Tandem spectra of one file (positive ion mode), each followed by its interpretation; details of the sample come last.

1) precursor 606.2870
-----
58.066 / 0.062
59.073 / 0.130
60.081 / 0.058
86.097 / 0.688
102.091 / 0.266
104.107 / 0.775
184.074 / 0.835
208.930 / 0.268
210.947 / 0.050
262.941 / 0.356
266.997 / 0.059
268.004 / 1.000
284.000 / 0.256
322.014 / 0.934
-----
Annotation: Small ions: 104.107 C5H14NO+, 102.091 C5H12NO+, 86.097 C5H12N+, 60.081 C3H10N+, 58.066 C3H8N+. Retention time: 6.9 min.

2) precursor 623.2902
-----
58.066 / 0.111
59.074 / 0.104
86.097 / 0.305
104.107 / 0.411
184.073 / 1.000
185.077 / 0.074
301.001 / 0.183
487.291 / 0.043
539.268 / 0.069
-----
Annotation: Small ions: 104.107 C5H14NO+, 86.097 C5H12N+, 58.066 C3H8N+. Retention time: 6.9 min.

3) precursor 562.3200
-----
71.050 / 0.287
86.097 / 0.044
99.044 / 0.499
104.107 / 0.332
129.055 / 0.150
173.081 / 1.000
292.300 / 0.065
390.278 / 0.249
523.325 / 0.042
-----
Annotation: Formula candidates: C31H48NO6S+ 0.75; C27H48NO11+ 0.09. If right, neutral C31H47NO6S, [M+H]+. If C31H48NO6S+: fragments: 292.300 C20H38N+, 173.081 C8H13O4+, 129.055 C6H9O3+, 104.107 C5H14NO+, 99.044 C5H7O2+, 86.097 C5H12N+, 71.050 C4H7O+. Retention time: 6.9 min.

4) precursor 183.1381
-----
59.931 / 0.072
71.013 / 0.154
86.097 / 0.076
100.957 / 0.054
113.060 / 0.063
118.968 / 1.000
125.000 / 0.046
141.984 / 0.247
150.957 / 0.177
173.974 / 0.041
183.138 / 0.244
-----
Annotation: Ion formula probably C11H19O2+. Much of the strong signal is not assigned to this ion. Retention time: 6.9 min.

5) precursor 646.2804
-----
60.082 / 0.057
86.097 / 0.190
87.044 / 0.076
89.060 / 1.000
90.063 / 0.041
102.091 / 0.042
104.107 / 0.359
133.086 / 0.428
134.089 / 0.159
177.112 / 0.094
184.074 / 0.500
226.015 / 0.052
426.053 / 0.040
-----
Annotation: Small ions: 104.107 C5H14NO+, 89.060 C4H9O2+, 87.044 C4H7O2+, 86.097 C5H12N+, 60.082 C3H10N+. Retention time: 6.9 min.

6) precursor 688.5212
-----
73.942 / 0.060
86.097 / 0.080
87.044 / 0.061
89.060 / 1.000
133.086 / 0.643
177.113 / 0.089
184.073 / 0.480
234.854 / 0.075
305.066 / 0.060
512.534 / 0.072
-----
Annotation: Small ions: 133.086 C6H13O3+, 89.060 C4H9O2+, 87.044 C4H7O2+, 86.097 C5H12N+. Retention time: 6.9 min.

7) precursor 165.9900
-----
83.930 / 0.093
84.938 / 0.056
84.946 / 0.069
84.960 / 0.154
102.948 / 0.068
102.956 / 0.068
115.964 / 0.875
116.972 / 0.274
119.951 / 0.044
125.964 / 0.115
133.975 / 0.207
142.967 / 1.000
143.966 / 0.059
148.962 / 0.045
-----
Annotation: Likely inorganic or metal-containing ion. (p = 0.80). Retention time: 6.9 min.

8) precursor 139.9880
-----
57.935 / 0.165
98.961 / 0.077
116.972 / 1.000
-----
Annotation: Likely inorganic or metal-containing ion. A better scan would help confirm this. (p = 0.78). Retention time: 6.9 min.

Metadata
Source: Mus musculus
Instrument: Q Exactive
Preparation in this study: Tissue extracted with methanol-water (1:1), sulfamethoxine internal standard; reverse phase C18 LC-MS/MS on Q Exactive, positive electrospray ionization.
Sample: method: C18 reverse phase, positive ESI, Q Exactive; material: uterus; sex: female; extract: methanol-water (1:1)
Study: ABX 3D Mouse Plates 17-21
MassIVE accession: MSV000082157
